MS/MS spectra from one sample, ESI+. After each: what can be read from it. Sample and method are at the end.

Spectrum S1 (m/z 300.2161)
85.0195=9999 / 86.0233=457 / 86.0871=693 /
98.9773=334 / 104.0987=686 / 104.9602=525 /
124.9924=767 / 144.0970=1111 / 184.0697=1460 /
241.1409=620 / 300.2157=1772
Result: Best ion formula, uncertain: C16H30NO4+. This scan alone may not settle the call. Much of the strong signal is not assigned to this ion. It comes off at 277 s.

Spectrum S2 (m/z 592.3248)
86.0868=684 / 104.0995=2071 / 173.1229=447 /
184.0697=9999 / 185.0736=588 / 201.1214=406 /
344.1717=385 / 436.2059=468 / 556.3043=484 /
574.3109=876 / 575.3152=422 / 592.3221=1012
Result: Best ion formula, uncertain: C28H51NO10P+. It comes off at 278 s.

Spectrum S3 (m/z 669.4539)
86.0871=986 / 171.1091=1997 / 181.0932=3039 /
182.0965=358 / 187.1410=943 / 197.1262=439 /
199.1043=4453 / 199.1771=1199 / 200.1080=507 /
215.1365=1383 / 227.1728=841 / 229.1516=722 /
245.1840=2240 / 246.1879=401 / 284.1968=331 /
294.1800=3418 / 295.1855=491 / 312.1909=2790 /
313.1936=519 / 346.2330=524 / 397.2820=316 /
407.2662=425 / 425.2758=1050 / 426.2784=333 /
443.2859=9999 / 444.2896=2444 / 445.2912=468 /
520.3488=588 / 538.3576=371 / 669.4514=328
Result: C33H61N6O8+; most likely C33H60N6O8 as [M+H]+. No structure assigned. Confidence 0.87. It comes off at 266 s.
Assigned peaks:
669.4514 = C33H61N6O8+ precursor
520.3488 = C27H46N5O5+
443.2859 = C21H39N4O6+
425.2758 = C21H37N4O5+
346.2330 = C16H32N3O5+
312.1909 = C15H26N3O4+
199.1043 = C4H15N4O5+
181.0932 = C4H13N4O4+

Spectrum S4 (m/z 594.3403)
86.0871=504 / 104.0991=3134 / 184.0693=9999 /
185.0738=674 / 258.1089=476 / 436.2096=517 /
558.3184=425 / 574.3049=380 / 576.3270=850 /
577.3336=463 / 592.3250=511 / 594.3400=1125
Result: Best ion formula, uncertain: C28H53NO10P+. It comes off at 288 s.

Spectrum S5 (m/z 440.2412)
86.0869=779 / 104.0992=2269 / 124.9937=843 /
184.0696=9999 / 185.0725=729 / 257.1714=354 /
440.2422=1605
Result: Best ion formula, uncertain: C19H39NO8P+. This scan alone may not settle the call. It comes off at 266 s.

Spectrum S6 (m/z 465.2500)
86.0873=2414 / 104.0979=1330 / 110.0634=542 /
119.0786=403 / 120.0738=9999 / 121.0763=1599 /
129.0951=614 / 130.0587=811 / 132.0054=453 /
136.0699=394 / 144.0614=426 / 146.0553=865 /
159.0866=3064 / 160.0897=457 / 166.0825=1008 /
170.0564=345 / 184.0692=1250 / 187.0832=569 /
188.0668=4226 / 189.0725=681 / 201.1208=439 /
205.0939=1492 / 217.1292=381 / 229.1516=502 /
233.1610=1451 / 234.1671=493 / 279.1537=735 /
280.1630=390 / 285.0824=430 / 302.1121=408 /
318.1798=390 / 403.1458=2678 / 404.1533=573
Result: Best ion formula, uncertain: C26H33N4O4+. Much of the strong signal is not assigned to this ion. It comes off at 269 s.

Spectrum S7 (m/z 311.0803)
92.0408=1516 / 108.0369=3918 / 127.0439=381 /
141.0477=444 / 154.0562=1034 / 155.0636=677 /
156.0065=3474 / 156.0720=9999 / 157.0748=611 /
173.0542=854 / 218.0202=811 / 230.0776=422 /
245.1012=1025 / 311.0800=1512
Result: [M+H]+ of C12H14N4O4S; probably Sulfadimethoxine, COc1cc(NS(=O)(=O)c2ccc(N)cc2)nc(OC)n1 or a near isomer. Confidence 0.73. It comes off at 282 s.
Structure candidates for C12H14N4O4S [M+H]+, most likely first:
Sulfadimethoxine, COc1cc(NS(=O)(=O)c2ccc(N)cc2)nc(OC)n1, p=0.24
Sulfadoxine, COc1ncnc(NS(=O)(=O)c2ccc(N)cc2)c1OC, p=0.11
sulphamoprine, COc1cc(OC)nc(NS(=O)(=O)c2ccc(N)cc2)n1, p=0.03
none of these, p=0.62
Assigned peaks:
311.0800 = C12H15N4O4S+ precursor
155.0636 = C7H11N2S+
154.0562 = C7H10N2S+•
141.0477 = C6H9N2S+

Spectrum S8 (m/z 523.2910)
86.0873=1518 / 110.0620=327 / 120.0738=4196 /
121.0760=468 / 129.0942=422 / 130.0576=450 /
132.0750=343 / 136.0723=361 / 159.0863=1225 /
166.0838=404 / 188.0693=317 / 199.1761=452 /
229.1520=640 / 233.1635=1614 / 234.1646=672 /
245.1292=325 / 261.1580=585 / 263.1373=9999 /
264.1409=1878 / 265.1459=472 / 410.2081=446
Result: Composition C29H39N4O5+; not identified further. This scan alone may not settle the call. It comes off at 272 s.

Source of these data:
Species: Kyphosus vaigiensis
Instrument: maXis
Preparation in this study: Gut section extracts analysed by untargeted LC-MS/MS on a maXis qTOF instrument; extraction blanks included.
Treatment: mixed Sargassum and Gracilaria diet
Material: gut (foregut or midgut)
Setting: farmed
Data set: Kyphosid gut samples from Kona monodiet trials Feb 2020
